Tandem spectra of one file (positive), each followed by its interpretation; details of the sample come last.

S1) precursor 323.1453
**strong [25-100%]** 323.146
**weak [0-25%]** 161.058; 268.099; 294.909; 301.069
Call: The ion is C15H24NaO6+. Another ion of the same compound would help confirm this. Observed at 5.8 min.

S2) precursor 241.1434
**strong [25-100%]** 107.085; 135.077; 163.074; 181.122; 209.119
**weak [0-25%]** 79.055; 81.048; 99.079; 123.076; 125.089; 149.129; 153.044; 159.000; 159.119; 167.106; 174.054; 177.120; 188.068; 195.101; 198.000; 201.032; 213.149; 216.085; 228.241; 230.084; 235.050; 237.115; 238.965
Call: Neutral losses: CO to 213.149, C2H4O2 to 181.122. By mass alone: 79.055 C6H7+. Observed at 5.8 min.

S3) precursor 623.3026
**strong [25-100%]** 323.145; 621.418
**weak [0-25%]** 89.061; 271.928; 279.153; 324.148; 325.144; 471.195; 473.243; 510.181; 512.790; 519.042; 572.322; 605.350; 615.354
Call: Ion formula probably C30H48NaO12+. Estimated probability 0.52. Observed at 5.8 min.

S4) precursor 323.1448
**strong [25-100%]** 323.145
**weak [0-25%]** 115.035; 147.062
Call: Ion formula probably C15H24NaO6+. Another ion of the same compound would help confirm this. Observed at 5.9 min.

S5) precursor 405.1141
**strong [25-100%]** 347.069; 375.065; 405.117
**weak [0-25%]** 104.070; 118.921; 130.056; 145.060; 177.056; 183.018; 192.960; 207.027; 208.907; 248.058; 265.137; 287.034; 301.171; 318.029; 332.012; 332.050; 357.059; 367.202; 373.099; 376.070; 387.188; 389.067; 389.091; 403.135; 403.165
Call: The ion is C20H21O9+. A better scan would help confirm this. Much of the strong signal is not assigned to this ion. Observed at 6.0 min.

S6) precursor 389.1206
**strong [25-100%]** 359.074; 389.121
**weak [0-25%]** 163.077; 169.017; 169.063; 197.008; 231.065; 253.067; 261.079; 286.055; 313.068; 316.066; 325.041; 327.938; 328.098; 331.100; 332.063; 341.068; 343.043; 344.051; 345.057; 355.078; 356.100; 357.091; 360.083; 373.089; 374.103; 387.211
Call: Likely formula C20H20O8 ([M+H]+, ion C20H21O8+). Class: Flavonoids. Estimated probability 0.87. Observed at 6.1 min.
Peak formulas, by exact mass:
- m/z 389.121 C20H21O8+ (precursor)
- m/z 373.089 C19H17O8+ (CH4 lost)
- m/z 359.074 C18H15O8+ (C2H6 lost)
- m/z 355.078 C19H15O7+ (CH6O lost)
- m/z 313.068 C17H13O6+ (C3H8O2 lost)
- m/z 231.065 C13H11O4+
- m/z 197.008 C8H5O6+
- m/z 169.063 C12H9O+
Ranked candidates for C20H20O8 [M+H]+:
- 5-Demethylnobiletin, COc1ccc(-c2cc(=O)c3c(O)c(OC)c(OC)c(OC)c3o2)cc1OC 0.10
- UNII-8YB4C23QVN, COc1ccc(-c2cc(=O)c3c(OC)c(OC)c(O)c(OC)c3o2)cc1OC 0.04
- 4'-hydroxy-3',5,6,7,8-pentamethoxyflavone, COc1cc(-c2cc(=O)c3c(OC)c(OC)c(OC)c(OC)c3o2)ccc1O 0.04
- none of these 0.82

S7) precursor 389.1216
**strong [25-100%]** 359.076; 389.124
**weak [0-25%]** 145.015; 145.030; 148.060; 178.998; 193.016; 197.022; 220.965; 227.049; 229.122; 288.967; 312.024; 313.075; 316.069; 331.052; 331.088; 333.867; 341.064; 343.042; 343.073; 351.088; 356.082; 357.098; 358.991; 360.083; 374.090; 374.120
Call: Likely formula C20H20O8 ([M+H]+, ion C20H21O8+). Observed at 6.1 min.

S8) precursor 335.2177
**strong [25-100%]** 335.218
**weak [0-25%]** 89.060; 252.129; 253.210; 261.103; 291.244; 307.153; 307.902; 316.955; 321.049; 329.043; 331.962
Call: Ion formula probably C18H32NaO4+. A better scan would help confirm this. Observed at 6.2 min.

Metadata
Organism: Citrus sinensis
Instrument: maXis 4G
Run details: material: leaf; extract: ethanol (100%)
Data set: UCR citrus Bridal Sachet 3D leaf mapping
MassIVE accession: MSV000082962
